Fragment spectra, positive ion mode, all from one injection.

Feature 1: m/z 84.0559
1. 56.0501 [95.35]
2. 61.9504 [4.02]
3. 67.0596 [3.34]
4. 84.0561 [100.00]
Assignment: Best ion formula, uncertain: C3H6N3+. A better scan would help confirm this. RT 548 s.

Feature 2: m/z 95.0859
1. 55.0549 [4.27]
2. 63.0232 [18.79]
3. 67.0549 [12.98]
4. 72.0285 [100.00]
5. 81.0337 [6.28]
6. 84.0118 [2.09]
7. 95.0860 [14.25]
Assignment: Best ion formula, uncertain: C7H11+. Possibly formed in the source. Some main peaks are unassigned, so the spectrum may be mixed. RT 408 s.

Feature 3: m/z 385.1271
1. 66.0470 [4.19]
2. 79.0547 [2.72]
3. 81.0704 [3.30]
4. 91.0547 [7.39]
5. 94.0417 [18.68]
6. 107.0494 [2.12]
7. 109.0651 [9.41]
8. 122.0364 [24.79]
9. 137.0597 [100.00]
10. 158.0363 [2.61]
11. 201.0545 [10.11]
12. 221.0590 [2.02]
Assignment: Best ion formula, uncertain: C21H21O7+. (p = 0.51). RT 499 s.
Peak formulas, by exact mass: m/z 201.0545 C12H9O3+; m/z 137.0597 C8H9O2+; m/z 122.0364 C7H6O2+•; m/z 109.0651 C7H9O+; m/z 94.0417 C6H6O+•; m/z 91.0547 C7H7+

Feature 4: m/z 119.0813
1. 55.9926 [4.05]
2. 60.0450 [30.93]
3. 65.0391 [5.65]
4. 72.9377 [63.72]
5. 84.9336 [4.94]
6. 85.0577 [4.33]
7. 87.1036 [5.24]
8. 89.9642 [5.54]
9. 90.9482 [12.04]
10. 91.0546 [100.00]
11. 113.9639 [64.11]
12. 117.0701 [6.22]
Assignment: Best ion formula, uncertain: C4H11N2O2+. Some main peaks are unassigned, so the spectrum may be mixed. RT 553 s.

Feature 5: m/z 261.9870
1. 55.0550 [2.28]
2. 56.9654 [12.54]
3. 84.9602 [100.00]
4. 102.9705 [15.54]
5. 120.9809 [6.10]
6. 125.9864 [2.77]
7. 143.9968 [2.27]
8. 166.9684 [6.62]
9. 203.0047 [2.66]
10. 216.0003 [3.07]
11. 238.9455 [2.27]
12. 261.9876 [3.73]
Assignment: Likely inorganic or metal-containing ion. (p = 0.80). RT 509 s.

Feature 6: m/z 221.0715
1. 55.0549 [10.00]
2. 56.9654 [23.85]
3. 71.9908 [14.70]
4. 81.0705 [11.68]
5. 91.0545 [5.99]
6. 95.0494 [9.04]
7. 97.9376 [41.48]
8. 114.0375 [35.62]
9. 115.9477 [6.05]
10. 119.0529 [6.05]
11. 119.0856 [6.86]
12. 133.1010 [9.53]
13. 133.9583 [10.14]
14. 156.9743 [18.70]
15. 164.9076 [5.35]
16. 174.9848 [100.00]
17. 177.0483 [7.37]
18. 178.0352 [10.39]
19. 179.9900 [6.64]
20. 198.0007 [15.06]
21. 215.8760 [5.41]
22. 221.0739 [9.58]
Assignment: By mass alone: 133.1010 C10H13+, 119.0856 C9H11+, 95.0494 C6H7O+, 91.0545 C7H7+, 81.0705 C6H9+, 55.0549 C4H7+. No formula scored well. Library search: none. RT 511 s.

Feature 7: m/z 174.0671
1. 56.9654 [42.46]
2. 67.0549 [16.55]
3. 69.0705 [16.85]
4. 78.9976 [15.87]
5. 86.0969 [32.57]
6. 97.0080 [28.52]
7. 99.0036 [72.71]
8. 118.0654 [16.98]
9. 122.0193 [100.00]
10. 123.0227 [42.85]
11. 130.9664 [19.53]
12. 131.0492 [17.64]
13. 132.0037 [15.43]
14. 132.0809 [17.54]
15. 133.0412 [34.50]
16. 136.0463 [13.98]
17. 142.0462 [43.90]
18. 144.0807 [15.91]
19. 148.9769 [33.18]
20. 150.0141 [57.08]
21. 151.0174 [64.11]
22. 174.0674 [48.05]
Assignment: By mass alone: 118.0654 C8H8N+, 86.0969 C5H12N+, 69.0705 C5H9+, 67.0549 C5H7+. No formula scored well. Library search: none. RT 447 s.

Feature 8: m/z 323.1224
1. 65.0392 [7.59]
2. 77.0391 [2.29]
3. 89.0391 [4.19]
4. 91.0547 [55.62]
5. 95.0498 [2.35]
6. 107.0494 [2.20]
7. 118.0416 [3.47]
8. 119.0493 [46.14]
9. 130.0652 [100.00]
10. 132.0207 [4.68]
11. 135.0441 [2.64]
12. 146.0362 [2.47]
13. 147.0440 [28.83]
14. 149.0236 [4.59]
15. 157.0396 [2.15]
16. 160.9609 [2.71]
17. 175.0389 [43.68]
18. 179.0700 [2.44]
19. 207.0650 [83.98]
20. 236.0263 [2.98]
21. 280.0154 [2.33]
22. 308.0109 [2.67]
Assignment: By mass alone: 130.0652 C9H8N+, 91.0547 C7H7+, 65.0392 C5H5+. Tentative formulas, best first: C15H19N2O6+, score 0.33. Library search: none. RT 479 s.

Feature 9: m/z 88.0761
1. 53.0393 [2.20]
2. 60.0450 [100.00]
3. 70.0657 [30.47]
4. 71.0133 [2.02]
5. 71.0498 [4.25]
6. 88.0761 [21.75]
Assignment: Ion C4H10NO+, likely [M+H]+ of C4H9NO; structure open. (p = 0.90). RT 519 s.
Peak formulas, by exact mass: m/z 88.0761 C4H10NO+ precursor; m/z 71.0498 C4H7O+; m/z 70.0657 C4H8N+; m/z 60.0450 C2H6NO+
Chance of each structure for C4H9NO [M+H]+: N-ethylacetamide, CCNC(C)=O: 0.40; 3-methylazetidin-2-ol, CC1CNC1O: 0.06; 1-methylazetidin-2-ol, CN1CCC1O: 0.06; 2-methylazetidin-2-ol, CC1(O)CCN1: 0.04; none of these: 0.44

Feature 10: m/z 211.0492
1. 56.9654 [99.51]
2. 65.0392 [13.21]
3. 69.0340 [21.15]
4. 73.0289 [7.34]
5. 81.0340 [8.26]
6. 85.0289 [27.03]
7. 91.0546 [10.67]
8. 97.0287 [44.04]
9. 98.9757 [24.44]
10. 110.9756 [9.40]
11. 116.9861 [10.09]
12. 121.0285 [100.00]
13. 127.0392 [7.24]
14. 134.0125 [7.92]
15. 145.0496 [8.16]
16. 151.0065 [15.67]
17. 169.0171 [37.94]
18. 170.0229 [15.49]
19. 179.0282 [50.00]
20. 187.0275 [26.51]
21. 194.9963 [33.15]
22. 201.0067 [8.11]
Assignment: By mass alone: 91.0546 C7H7+, 85.0289 C4H5O2+, 81.0340 C5H5O+, 73.0289 C3H5O2+, 69.0340 C4H5O+, 65.0392 C5H5+. No formula scored well. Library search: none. RT 380 s.

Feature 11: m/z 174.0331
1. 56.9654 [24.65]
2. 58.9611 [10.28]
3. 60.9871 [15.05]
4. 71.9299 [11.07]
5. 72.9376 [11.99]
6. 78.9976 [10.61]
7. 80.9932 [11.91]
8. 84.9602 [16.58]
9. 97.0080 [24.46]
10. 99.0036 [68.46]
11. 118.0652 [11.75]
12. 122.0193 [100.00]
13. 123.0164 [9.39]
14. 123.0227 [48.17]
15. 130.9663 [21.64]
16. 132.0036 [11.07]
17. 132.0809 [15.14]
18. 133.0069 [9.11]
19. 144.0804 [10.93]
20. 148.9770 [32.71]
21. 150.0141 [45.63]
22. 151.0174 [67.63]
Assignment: Reads as iron adduct ion (FeC6H14O2+). (p = 0.97). RT 519 s.

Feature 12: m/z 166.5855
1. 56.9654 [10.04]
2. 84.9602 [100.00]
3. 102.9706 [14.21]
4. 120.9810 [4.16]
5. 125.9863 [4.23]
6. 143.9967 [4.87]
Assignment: Likely inorganic or metal-containing ion. (p = 0.80). RT 571 s.

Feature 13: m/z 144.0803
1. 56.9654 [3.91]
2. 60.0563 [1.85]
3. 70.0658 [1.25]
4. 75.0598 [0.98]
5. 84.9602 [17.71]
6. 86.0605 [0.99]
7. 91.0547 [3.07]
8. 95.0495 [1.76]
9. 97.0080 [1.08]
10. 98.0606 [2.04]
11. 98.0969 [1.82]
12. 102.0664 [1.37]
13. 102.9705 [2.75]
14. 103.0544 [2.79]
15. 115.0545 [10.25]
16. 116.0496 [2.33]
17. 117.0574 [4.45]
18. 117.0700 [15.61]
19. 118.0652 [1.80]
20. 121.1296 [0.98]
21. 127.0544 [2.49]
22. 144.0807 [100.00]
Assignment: Composition C10H10N+; not identified further. Possibly formed in the source. (p = 0.98). RT 362 s.
Peak formulas, by exact mass: m/z 144.0807 C10H10N+ precursor; m/z 127.0544 C10H7+; m/z 118.0652 C8H8N+; m/z 117.0700 C9H9+; m/z 117.0574 C8H7N+•; m/z 116.0496 C8H6N+; m/z 115.0545 C9H7+; m/z 103.0544 C8H7+; m/z 91.0547 C7H7+

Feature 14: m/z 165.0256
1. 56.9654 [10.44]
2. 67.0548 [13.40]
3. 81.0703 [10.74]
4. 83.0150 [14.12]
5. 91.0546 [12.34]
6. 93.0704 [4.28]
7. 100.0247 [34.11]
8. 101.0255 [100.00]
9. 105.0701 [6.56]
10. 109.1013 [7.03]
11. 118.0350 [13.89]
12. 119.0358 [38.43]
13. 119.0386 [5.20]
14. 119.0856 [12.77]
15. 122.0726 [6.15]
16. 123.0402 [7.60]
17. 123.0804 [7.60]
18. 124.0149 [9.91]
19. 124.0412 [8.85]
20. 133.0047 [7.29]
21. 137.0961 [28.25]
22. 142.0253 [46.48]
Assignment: By mass alone: 91.0546 C7H7+. No formula scored well. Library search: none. RT 522 s.

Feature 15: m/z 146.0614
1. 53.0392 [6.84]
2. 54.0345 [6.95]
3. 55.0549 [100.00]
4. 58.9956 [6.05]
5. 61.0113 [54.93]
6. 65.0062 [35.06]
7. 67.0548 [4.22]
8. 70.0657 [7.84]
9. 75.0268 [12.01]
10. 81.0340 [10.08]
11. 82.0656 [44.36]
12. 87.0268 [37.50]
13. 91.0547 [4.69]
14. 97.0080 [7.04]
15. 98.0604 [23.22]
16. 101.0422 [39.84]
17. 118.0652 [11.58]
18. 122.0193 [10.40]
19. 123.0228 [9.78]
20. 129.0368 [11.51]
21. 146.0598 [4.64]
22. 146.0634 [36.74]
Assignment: Ion C6H12NOS+, likely [M+H]+ of C6H11NOS; structure open. (p = 0.70). RT 566 s.
Peak formulas, by exact mass: m/z 146.0634 C6H12NOS+ precursor; m/z 129.0368 C6H9OS+; m/z 101.0422 C5H9S+; m/z 98.0604 C5H8NO+; m/z 87.0268 C4H7S+; m/z 82.0656 C5H8N+; m/z 81.0340 C5H5O+; m/z 75.0268 C3H7S+; m/z 70.0657 C4H8N+; m/z 67.0548 C5H7+; m/z 65.0062 CH5OS+; m/z 61.0113 C2H5S+; m/z 58.9956 C2H3S+; m/z 55.0549 C4H7+; m/z 54.0345 C3H4N+; m/z 53.0392 C4H5+

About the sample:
Source: Arabidopsis thaliana
Acquired on: Q Exactive
Preparation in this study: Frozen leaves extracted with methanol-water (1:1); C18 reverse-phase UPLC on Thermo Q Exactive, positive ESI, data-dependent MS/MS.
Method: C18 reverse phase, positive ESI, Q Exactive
Genotype: sulfotransferase 2a mutant
Setting: ambient light
Treatment: wounding
Extract: methanol-water (1:1)
Time: 6 h after wounding
Material: leaves
Project: Athaliana WT mutant 0-6h positive mode
